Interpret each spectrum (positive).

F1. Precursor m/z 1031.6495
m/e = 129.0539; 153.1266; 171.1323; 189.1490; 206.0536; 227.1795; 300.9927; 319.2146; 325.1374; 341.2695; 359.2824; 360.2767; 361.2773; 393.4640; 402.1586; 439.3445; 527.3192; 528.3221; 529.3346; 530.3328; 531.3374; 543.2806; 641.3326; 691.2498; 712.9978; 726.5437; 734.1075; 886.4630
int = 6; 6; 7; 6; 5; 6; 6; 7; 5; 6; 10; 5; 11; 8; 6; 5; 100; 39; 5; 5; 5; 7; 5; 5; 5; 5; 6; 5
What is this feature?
Tentative composition C52H96NaO18+. This scan alone may not settle the call. Some main peaks are unassigned, so the spectrum may be mixed. Retention 446 s.

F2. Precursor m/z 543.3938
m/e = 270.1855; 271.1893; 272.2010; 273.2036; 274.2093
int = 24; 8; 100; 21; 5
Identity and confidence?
Tentative composition C36H51N2O2+. Estimated probability 0.82. Retention 376 s.
Peak assignments: m/z 270.1855 C18H24NO+; m/z 272.2010 C18H26NO+

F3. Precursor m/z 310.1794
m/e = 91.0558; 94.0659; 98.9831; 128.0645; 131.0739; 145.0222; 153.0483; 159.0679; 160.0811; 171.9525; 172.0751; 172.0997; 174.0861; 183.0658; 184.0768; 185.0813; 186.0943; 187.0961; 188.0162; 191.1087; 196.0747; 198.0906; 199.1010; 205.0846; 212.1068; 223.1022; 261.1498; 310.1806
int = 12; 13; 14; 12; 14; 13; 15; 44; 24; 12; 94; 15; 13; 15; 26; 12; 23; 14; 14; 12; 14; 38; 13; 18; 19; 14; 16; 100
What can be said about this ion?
Tentative composition C20H24NO2+. Retention 351 s.

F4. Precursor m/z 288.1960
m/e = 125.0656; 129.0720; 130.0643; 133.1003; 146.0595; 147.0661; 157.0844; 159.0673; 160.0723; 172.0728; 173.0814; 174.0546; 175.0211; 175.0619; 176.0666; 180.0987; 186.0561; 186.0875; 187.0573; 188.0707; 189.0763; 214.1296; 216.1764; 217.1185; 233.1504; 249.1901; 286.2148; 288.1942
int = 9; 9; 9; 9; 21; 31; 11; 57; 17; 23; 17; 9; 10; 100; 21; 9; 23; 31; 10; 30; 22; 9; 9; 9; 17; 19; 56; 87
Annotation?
Composition C18H26NO2+; not identified further. Retention 397 s.

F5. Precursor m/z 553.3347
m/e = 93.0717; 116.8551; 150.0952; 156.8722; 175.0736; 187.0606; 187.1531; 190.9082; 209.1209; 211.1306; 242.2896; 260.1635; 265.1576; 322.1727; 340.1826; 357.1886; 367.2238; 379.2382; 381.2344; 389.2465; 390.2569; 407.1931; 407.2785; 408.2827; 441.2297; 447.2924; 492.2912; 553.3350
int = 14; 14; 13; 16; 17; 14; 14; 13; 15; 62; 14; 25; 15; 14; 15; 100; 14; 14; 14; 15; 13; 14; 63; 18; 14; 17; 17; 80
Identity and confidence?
C28H50NaO9+; most likely C28H50O9 as [M+Na]+. No structure assigned. Likely class: Fatty Acyls. This scan alone may not settle the call. Estimated probability 0.92. Retention 469 s.
Structure candidates for C28H50O9 [M+Na]+, most likely first: CCCCCCC=CCC(CC(=O)OC(CCCCCCC)CC(=O)O)OC1OC(C)C(O)C(O)C1O (0.11); CCCCCCCC=CC(CC(=O)O)OC(=O)CC(CCCCCCC)OC1OC(C)C(O)C(O)C1O (in silico) (0.10); not listed (0.79)
Peak assignments: m/z 175.0736 C9H12NaO2+; m/z 187.0606 C8H11O5+; m/z 211.1306 C10H20NaO3+; m/z 553.3350 precursor

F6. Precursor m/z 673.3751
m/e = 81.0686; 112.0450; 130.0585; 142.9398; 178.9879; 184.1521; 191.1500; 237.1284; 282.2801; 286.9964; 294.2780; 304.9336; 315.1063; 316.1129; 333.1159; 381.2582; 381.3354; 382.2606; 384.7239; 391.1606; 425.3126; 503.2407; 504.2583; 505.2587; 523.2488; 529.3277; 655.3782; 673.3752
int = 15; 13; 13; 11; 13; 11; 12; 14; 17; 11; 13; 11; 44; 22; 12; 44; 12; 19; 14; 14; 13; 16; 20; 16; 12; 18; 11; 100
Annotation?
Composition C32H58NaO13+; not identified further. This scan alone may not settle the call. Retention 411 s.

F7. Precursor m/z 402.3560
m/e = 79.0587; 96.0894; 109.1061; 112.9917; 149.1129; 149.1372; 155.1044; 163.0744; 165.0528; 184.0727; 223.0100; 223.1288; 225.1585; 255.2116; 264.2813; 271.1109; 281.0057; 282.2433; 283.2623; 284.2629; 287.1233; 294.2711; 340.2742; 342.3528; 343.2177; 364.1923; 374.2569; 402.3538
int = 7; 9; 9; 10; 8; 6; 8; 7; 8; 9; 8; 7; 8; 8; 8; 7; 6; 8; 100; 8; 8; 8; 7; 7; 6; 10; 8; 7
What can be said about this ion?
Tentative composition C23H48NO4+. This scan alone may not settle the call. Estimated probability 0.79. Retention 435 s.
Peak assignments: m/z 283.2623 C18H35O2+; m/z 402.3538 precursor

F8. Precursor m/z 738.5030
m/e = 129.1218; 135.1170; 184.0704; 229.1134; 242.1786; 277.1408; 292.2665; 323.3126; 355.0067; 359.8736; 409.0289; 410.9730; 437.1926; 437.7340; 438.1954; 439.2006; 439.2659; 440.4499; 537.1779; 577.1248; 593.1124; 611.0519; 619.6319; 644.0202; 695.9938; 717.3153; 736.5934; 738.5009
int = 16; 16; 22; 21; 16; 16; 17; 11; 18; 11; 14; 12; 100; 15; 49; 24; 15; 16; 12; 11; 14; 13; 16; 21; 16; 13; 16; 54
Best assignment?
Tentative composition C41H73NO8P+. This scan alone may not settle the call. Retention 371 s.

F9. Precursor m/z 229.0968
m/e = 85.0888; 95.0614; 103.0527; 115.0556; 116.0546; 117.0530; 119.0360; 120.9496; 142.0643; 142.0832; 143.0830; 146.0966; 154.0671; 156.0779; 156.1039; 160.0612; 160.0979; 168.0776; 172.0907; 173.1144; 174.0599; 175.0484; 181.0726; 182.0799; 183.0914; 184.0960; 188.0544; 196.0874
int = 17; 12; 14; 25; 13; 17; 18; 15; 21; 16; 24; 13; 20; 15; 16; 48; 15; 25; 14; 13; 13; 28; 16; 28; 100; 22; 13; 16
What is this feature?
Tentative composition C13H13N2O2+. Some main peaks are unassigned, so the spectrum may be mixed. Retention 187 s.

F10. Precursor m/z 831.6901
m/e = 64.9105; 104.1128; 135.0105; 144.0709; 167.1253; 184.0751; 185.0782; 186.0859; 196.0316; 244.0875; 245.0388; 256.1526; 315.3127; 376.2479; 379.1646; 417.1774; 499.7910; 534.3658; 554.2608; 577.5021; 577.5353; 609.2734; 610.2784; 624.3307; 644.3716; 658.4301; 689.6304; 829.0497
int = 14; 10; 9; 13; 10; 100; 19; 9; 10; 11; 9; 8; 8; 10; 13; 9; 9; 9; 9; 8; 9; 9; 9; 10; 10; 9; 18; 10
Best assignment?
Tentative composition C47H96N2O7P+. Retention 453 s.
Peak assignments: m/z 184.0751 C12H10NO+; m/z 256.1526 C13H22NO4+; m/z 376.2479 C22H34NO4+

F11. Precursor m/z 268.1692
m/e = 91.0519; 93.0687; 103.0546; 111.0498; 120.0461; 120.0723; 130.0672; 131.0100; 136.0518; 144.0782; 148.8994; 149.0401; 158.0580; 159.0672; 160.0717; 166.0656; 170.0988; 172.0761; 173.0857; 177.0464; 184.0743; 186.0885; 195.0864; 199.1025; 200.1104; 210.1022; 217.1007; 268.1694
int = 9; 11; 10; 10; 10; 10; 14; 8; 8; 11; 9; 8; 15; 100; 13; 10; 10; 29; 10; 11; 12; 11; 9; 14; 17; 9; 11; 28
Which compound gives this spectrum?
C18H22NO+; most likely C18H21NO as [M+H]+. No structure assigned. Estimated probability 0.82. Retention 325 s.
Peak assignments: m/z 93.0687 C7H9+; m/z 103.0546 C8H7+; m/z 166.0656 C12H8N+; m/z 172.0761 C11H10NO+ (C7H12 lost); m/z 184.0743 C12H10NO+ (C6H12 lost); m/z 268.1694 precursor

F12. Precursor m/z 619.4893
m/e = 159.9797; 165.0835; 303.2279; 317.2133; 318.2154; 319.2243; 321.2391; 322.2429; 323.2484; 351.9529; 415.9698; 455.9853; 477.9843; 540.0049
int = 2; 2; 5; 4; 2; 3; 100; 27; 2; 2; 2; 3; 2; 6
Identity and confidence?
Tentative composition C36H68NaO6+. Estimated probability 0.82. Retention 431 s.
Peak assignments: m/z 303.2279 C18H32NaO2+; m/z 317.2133 C20H29O3+; m/z 321.2391 C18H34NaO3+

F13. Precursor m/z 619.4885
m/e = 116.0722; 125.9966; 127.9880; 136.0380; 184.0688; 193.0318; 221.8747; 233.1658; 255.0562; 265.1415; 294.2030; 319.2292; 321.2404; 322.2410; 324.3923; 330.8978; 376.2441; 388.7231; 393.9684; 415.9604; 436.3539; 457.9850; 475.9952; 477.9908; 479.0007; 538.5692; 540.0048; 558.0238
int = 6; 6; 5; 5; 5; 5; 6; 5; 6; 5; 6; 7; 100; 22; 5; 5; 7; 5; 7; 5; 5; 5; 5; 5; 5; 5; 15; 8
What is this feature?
Tentative composition C36H68NaO6+. This scan alone may not settle the call. Estimated probability 0.79. Retention 467 s.
Peak assignments: m/z 319.2292 C20H31O3+

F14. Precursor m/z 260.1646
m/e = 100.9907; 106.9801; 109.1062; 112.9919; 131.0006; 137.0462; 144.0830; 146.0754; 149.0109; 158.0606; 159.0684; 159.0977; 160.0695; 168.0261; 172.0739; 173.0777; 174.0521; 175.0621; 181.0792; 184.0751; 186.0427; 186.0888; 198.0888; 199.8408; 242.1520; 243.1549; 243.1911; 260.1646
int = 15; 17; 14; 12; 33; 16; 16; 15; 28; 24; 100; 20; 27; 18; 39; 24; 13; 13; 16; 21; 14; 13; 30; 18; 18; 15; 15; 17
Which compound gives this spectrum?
C16H22NO2+; most likely C16H21NO2 as [M+H]+. No structure assigned. Some main peaks are unassigned, so the spectrum may be mixed. Retention 259 s.

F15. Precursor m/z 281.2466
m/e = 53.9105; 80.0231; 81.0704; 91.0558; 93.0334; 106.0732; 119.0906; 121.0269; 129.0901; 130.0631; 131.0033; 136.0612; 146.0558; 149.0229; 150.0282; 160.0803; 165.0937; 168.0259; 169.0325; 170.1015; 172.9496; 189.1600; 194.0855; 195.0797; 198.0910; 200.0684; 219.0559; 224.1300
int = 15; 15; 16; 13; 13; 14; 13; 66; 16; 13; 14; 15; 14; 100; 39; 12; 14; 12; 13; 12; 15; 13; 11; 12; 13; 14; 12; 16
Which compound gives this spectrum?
Tentative composition C18H33O2+. The call may need more than this one scan. Some main peaks are unassigned, so the spectrum may be mixed. Retention 439 s.

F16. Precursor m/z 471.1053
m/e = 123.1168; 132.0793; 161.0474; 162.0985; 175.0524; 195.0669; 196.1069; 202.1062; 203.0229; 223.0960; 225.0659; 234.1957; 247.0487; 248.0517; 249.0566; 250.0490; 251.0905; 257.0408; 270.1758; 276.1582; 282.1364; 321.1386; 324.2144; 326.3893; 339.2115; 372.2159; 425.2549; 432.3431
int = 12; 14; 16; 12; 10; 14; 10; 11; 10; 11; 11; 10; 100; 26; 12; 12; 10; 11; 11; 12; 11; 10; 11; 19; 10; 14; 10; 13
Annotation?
Composition C26H16N4NaO4+; not identified further. This scan alone may not settle the call. Retention 290 s.

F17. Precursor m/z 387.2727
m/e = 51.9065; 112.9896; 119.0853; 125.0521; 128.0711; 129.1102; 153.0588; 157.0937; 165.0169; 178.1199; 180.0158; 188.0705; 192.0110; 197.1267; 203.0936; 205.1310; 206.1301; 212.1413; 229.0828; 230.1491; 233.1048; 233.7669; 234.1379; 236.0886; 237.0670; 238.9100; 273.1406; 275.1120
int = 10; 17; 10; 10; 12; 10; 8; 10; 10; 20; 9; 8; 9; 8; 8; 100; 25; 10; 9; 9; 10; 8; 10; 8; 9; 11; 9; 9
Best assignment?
Composition C20H36N4NaO2+; not identified further. This scan alone may not settle the call. Estimated probability 0.96. Retention 228 s.
Peak assignments: m/z 119.0853 C9H11+; m/z 128.0711 C6H10NO2+; m/z 157.0937 C5H14N2NaO2+; m/z 178.1199 C9H17NNaO+; m/z 188.0705 C11H10NO2+; m/z 197.1267 C8H18N2NaO2+; m/z 205.1310 C10H18N2NaO+; m/z 212.1413 C13H19NNa+

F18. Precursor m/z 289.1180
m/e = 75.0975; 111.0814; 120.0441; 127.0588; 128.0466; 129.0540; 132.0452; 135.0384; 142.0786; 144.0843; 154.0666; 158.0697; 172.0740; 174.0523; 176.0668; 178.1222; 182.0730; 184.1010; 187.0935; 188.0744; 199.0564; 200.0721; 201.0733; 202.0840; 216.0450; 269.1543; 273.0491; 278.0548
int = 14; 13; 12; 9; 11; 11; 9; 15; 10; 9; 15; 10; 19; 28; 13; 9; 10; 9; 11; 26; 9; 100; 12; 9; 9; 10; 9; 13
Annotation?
C15H17N2O4+; most likely C15H16N2O4 as [M+H]+. No structure assigned. Estimated probability 0.85. Retention 194 s.
Peak assignments: m/z 111.0814 C7H11O+; m/z 120.0441 C7H6NO+; m/z 129.0540 C6H9O3+; m/z 132.0452 C8H6NO+; m/z 200.0721 C12H10NO2+ (C3H7NO2 lost)

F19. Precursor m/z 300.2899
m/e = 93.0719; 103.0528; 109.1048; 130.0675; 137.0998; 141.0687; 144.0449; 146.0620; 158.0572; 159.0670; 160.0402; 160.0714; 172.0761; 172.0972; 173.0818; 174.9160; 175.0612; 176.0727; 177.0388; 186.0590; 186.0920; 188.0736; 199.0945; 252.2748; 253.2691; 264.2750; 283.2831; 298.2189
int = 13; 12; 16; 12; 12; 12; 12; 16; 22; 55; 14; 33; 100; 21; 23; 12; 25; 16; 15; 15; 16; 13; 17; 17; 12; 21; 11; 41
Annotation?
Tentative composition C18H38NO2+. Some main peaks are unassigned, so the spectrum may be mixed. Retention 408 s.

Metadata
Study organism: Homo sapiens
Mass spectrometer: maXis
Study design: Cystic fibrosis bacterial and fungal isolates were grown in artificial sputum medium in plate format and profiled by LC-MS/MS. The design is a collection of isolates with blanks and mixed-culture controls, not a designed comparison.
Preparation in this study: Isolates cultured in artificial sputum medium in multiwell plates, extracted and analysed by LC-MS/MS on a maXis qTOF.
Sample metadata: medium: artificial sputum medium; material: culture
Data set: CF Strains ASM Media
